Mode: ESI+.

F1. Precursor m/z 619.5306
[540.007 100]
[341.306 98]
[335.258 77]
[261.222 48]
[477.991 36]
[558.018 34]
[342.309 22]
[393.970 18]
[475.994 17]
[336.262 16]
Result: Composition C39H71O5+; not identified further. Much of the strong signal is not assigned to this ion. RT = 10.8 min

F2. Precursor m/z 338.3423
[135.117 100] <C10H15+>
[97.102 84] <C7H13+>
[338.341 74] <C22H44NO+ (precursor)>
[83.087 70]
[121.101 57] <C9H13+>
[114.091 56] <C6H12NO+>
[111.080 55] <C7H11O+>
[100.076 53] <C5H10NO+>
[107.086 45] <C8H11+>
[303.303 44]
Result: C22H44NO+; most likely C22H43NO as [M+H]+. No structure assigned. Estimated probability 0.97. RT = 9.8 min

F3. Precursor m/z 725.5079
[148.998 100] <C2H7NaO4P+>
[725.510 91] <C39H75NaO8P+ (precursor)>
[599.504 55] <C37H68NaO4+>
[577.518 40]
[600.506 29]
[723.497 15]
[578.529 14]
[469.269 11] <C23H43NaO6P+>
[603.534 11] <C37H72NaO4+>
[597.483 10]
Result: C39H75NaO8P+; most likely C39H75O8P as [M+Na]+. No structure assigned. Estimated probability 0.97. RT = 11.5 min.
Chance of each structure for C39H75O8P [M+Na]+: 1-palmitoyl-2-oleoyl-glycero-3-phosphoethanol, CCCCCCCCC=CCCCCCCCC(=O)OC(COC(=O)CCCCCCCCCCCCCCC)COP(=O)(O)OCC: 0.30; CCCCCCCCC=CCCCCCCCC(=O)OCC(COP(=O)(O)OCC)OC(=O)CCCCCCCCCCCCCCC: 0.11; not listed: 0.59

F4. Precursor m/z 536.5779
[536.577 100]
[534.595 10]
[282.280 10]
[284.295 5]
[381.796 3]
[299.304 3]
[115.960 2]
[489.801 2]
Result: Composition C36H74NO+; not identified further. This scan alone may not settle the call. RT = 11.8 min

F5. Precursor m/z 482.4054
[283.176 100] <C12H27O7+>
[89.061 98]
[133.085 81]
[177.111 39]
[337.214 17]
Result: C25H56NO7+; most likely C25H52O7 as [M+NH4]+. No structure assigned. Class: Organooxygen compounds. This scan alone may not settle the call. Estimated probability 0.84. RT = 8.2 min.
Chance of each structure for C25H52O7 [M+NH4]+: CCCCCCCCCCCCCOCCOCCOCCOCCOCCOCCO: 0.22; CCCCCCCCCCCC(C)OCCOCCOCCOCCOCCOCCO (in silico): 0.06; not listed: 0.72

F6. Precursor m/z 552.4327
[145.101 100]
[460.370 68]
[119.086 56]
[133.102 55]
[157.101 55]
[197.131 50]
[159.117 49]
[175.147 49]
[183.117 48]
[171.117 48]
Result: Fragments with one fitting formula: 171.117 C13H15+, 159.117 C12H15+, 157.101 C12H13+, 145.101 C11H13+, 133.102 C10H13+, 119.086 C9H11+. RT = 11.2 min

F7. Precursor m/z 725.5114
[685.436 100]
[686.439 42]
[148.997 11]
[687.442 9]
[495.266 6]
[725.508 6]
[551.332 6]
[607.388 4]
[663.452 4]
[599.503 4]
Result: Best ion formula, uncertain: C39H75NaO8P+. Much of the strong signal is not assigned to this ion. RT = 11.9 min

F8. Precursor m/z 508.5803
[508.582 100] <C35H74N+ (precursor)>
[254.284 5] <C17H36N+>
[492.553 4] <C34H70N+ (CH4 lost)>
Result: Best ion formula, uncertain: C35H74N+. This scan alone may not settle the call. Estimated probability 0.71. RT = 11.6 min.
Chance of each structure: dimethyl-octadecyl-pentadecylazanium, CCCCCCCCCCCCCCCCCC[N+](C)(C)CCCCCCCCCCCCCCC as [M]+: 0.04; CCCCCCCCCCCCCCCCCNC(C)CCCCCCCCCCCCCCCC as [M+H]+ (in silico): 0.03; N-hexadecyl-N-methyloctadecan-1-amine, CCCCCCCCCCCCCCCCCCN(C)CCCCCCCCCCCCCCCC as [M+H]+: 0.03; not listed: 0.90

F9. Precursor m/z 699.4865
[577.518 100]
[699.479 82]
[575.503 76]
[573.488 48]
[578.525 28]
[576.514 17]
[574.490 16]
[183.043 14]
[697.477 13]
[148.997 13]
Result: Unassigned. RT = 9.5 min

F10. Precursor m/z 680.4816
[551.329 100] <C34H48O4P+>
[607.389 83]
[495.266 77] <C30H40O4P+>
[663.455 55] <C42H64O4P+ (NH3 lost)>
[496.269 33]
[608.394 31]
[677.407 29]
[552.334 27]
[664.459 26]
[439.205 22] <C26H32O4P+>
Result: [M+NH4]+ of C42H63O4P, probably Tris(2,4-di-tert-butylphenyl)phosphate, CC(C)(C)c1ccc(OP(=O)(Oc2ccc(C(C)(C)C)cc2C(C)(C)C)Oc2ccc(C(C)(C)C)cc2C(C)(C)C)c(C(C)(C)C)c1. Estimated probability 0.79. RT = 11.9 min.
Chance of each structure for C42H63O4P [M+NH4]+: Tris(2,4-di-tert-butylphenyl)phosphate, CC(C)(C)c1ccc(OP(=O)(Oc2ccc(C(C)(C)C)cc2C(C)(C)C)Oc2ccc(C(C)(C)C)cc2C(C)(C)C)c(C(C)(C)C)c1: 0.79; not listed: 0.21

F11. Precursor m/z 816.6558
[636.594 100] <C40H78NO4+>
[654.604 56] <C40H80NO5+>
[637.596 45]
[280.264 40] <C18H34NO+>
[655.608 28]
[262.253 26] <C18H32N+>
[298.275 19] <C18H36NO2+>
[618.581 17] <C40H76NO3+>
[638.601 10]
[281.266 9]
Result: A weak lead: HexCer 40:1;O4, C46H89NO10, [M+H]+. Estimated probability 0.67. RT = 11.3 min

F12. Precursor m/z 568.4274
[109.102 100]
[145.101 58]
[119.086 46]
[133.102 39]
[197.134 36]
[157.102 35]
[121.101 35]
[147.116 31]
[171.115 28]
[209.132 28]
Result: Fragments with one fitting formula: 157.102 C12H13+, 145.101 C11H13+, 121.101 C9H13+, 119.086 C9H11+, 109.102 C8H13+. RT = 10.7 min

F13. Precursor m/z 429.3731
[165.091 100] <C10H13O2+>
[164.083 15] <C10H12O2+•>
[205.123 15] <C13H17O2+>
[177.091 12] <C11H13O2+>
[191.107 12] <C12H15O2+>
[166.095 11]
[163.112 10] <C11H15O+>
[429.373 10] <C29H49O2+ (precursor)>
[149.096 9] <C10H13O+>
[219.138 6] <C14H19O2+>
Result: C29H49O2+; most likely C29H48O2 as [M+H]+. No structure assigned. Class: Prenol lipids. Estimated probability 0.74. RT = 11.2 min.
Chance of each structure for C29H48O2 [M+H]+: C=C(C)CCCC(C)CCCC(C)CCCC1(C)CCc2c(C)c(O)c(C)c(C)c2O1: 0.30; C=C(C)C(CCC(C)CCCC(C)C)CCC1(C)CCc2c(C)c(O)c(C)c(C)c2O1: 0.03; not listed: 0.67

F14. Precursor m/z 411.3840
[109.101 100] <C8H13+>
[110.104 16]
[163.017 8]
[81.070 6] <C6H9+>
[184.074 6]
[125.000 5]
[67.057 4]
[86.098 4]
[81.056 4]
[189.006 4]
Result: Best ion formula, uncertain: C26H51O3+. This scan alone may not settle the call. Estimated probability 0.76. RT = 9.8 min

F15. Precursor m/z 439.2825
[313.274 100] <C19H37O3+>
[183.042 53] <C5H12O5P+>
[155.011 51] <C3H8O5P+>
[314.277 28]
[127.016 23] <C2H8O4P+>
[98.985 20] <H4O4P+>
[201.054 11]
[313.220 7]
[123.115 5]
[317.007 5]
Result: [M+H]+ of C21H43O7P; a weak lead is CCCCCCCCCCCCCCCC(=O)OCC(O)COP(=O)(O)OCC or something close to it. Estimated probability 0.69. RT = 7.9 min.
Chance of each structure for C21H43O7P [M+H]+: CCCCCCCCCCCCCCCC(=O)OCC(O)COP(=O)(O)OCC: 0.69; CCCCCCCCCCCCCCCC(=O)OCC(O)COP(=O)(OC)OC: 0.07; not listed: 0.24

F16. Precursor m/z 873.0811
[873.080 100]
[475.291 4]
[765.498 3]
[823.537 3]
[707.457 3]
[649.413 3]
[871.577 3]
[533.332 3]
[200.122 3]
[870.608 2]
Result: Unassigned. RT = 11.0 min

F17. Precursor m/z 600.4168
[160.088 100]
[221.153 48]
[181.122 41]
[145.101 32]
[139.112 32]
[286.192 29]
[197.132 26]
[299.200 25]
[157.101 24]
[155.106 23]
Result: Fragments with one fitting formula: 157.101 C12H13+, 145.101 C11H13+, 139.112 C9H15O+. RT = 9.5 min

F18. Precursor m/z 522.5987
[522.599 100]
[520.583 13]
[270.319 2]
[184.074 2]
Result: Composition C36H76N+; not identified further. RT = 10.0 min

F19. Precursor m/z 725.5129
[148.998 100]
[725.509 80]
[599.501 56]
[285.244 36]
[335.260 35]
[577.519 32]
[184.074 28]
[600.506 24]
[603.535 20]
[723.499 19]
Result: Composition C41H74O8P+; not identified further. This scan alone may not settle the call. RT = 10.4 min

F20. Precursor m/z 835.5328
[575.504 100] <C37H67O4+>
[576.508 48]
[835.539 26] <C43H80O13P+ (precursor)>
[577.515 10]
[263.237 5] <C18H31O+>
[313.272 4]
[239.237 4]
[337.272 4]
[137.131 3]
[109.102 3]
Result: A weak lead: PI 34:2, C43H79O13P, [M+H]+. Estimated probability 0.64. RT = 8.6 min

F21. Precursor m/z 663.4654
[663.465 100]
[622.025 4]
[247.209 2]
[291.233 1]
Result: Composition C33H68NaO11+; not identified further. This ion alone may not settle the call. RT = 8.1 min

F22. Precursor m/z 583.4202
[119.086 100] <C9H11+>
[133.101 90] <C10H13+>
[145.100 77]
[197.136 64]
[159.119 55]
[211.148 55] <C16H19+>
[223.148 52] <C17H19+>
[107.086 50] <C8H11+>
[157.104 48]
[175.146 48]
Result: Best ion formula, uncertain: C33H59O8+. Estimated probability 0.52. RT = 9.0 min

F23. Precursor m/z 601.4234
[221.155 100] <C14H21O2+>
[165.090 45]
[340.242 22]
[203.144 21] <C14H19O+>
[159.117 19] <C12H15+>
[145.100 18]
[440.295 17]
[157.101 17] <C12H13+>
[299.199 16]
[181.122 15] <C11H17O2+>
Result: Best ion formula, uncertain: C40H57O4+. Estimated probability 0.79. RT = 9.3 min

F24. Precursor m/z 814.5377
[814.534 100] <C47H77NO8P+ (precursor)>
[184.074 10] <C5H15NO4P+>
[504.348 5] <C33H46NO3+>
[475.289 4]
[417.249 3]
[533.331 3]
[341.198 3]
[604.537 3]
[707.459 3]
[791.523 2]
Result: Composition C47H77NO8P+; not identified further. Class: Glycerophospholipids. This scan alone may not settle the call. Estimated probability 0.95. RT = 10.7 min

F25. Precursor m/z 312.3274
[312.327 100] <C20H42NO+ (precursor)>
[88.076 11] <C4H10NO+>
[149.061 2]
Result: Composition C20H42NO+; not identified further. Estimated probability 1.00. RT = 9.4 min

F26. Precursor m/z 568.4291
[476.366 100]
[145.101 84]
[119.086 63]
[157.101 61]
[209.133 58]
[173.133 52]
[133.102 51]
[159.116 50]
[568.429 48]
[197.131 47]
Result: Fragments with one fitting formula: 173.133 C13H17+, 159.116 C12H15+, 157.101 C12H13+, 145.101 C11H13+, 133.102 C10H13+, 119.086 C9H11+. RT = 9.7 min

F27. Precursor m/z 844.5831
[844.583 100] <C47H84NNaO8P+ (precursor)>
[184.076 4] <C12H10NO+>
[505.337 3]
[621.429 3]
[795.556 3]
[599.493 2]
[615.483 2]
[737.510 2]
[117.093 2]
[175.132 2] <C9H19O3+>
Result: Best ion formula, uncertain: C47H84NNaO8P+. This ion alone may not settle the call. Estimated probability 0.87. RT = 10.6 min

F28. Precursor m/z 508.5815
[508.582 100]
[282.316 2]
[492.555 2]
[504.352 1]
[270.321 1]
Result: Composition C35H74N+; not identified further. RT = 10.4 min

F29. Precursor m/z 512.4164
[133.085 100] <C6H13O3+>
[327.199 45]
[177.112 22] <C8H17O4+>
[509.570 16]
[89.058 13]
Result: C26H58NO8+; most likely C26H54O8 as [M+NH4]+. No structure assigned. Estimated probability 0.78. RT = 7.8 min.
Chance of each structure for C26H54O8 [M+NH4]+: Dodecylheptaglycol, CCCCCCCCCCCCOCCOCCOCCOCCOCCOCCOCCO: 0.43; CCCCCCOCCOCCOCCOCCOCCOCCOCCOCCCCCC: 0.05; not listed: 0.52

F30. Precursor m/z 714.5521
[262.253 100] <C18H32N+>
[516.478 28] <C34H62NO2+>
[534.489 24] <C34H64NO3+>
[263.256 20]
[280.263 14] <C18H34NO+>
[517.481 11]
[250.253 11] <C17H32N+>
[535.492 8]
[696.539 8] <C40H74NO8+ (H2O lost)>
[504.478 7] <C33H62NO2+>
Result: A weak lead: HexCer 34:2;O3, C40H75NO9, [M+H]+. Estimated probability 0.53. RT = 9.9 min

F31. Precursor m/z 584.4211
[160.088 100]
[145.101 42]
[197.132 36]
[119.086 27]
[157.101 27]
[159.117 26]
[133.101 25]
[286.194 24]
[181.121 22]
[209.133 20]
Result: Candidate ion formulas, none certain: C38H54N3O2+ 0.19. Fragments with one fitting formula: 159.117 C12H15+, 157.101 C12H13+, 145.101 C11H13+, 133.101 C10H13+, 119.086 C9H11+. RT = 9.6 min

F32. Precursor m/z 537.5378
[282.280 100] <C18H36NO+>
[299.306 27] <C18H39N2O+>
[283.283 25]
[281.296 15] <C18H37N2+>
[535.325 5]
[300.310 5]
[537.535 4] <C34H69N2O2+ (precursor)>
Result: [M+H]+ of C34H68N2O2; a weak lead is N-[2-(hexadecanoylamino)ethyl]hexadecanamide, CCCCCCCCCCCCCCCC(=O)NCCNC(=O)CCCCCCCCCCCCCCC or something close to it. Class: Fatty Acyls. Estimated probability 0.68. RT = 12.0 min.
Chance of each structure for C34H68N2O2 [M+H]+: N-[2-(hexadecanoylamino)ethyl]hexadecanamide, CCCCCCCCCCCCCCCC(=O)NCCNC(=O)CCCCCCCCCCCCCCC: 0.68; not listed: 0.32

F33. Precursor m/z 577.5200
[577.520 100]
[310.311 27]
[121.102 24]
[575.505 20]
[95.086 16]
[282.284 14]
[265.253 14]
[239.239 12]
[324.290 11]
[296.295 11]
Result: Best ion formula, uncertain: C37H69O4+. RT = 10.8 min

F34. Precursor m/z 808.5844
[808.584 100] <C44H84NNaO8P+ (precursor)>
[146.982 69] <C2H5NaO4P+>
[625.515 58]
[749.511 49] <C41H75NaO8P+ (C3H9N lost)>
[603.535 28]
[750.511 25]
[184.074 20]
[626.520 19]
[604.538 11]
[751.516 7]
Result: C44H84NNaO8P+; most likely C44H84NO8P as [M+Na]+. No structure assigned. Estimated probability 0.70. RT = 10.5 min

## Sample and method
Source given for the study: food metagenome
Acquired on: maXis
Method: dilution 1x
Material: red bell pepper
Study: GFOP - subsets - Qemistree
Tags: food, global foodomics
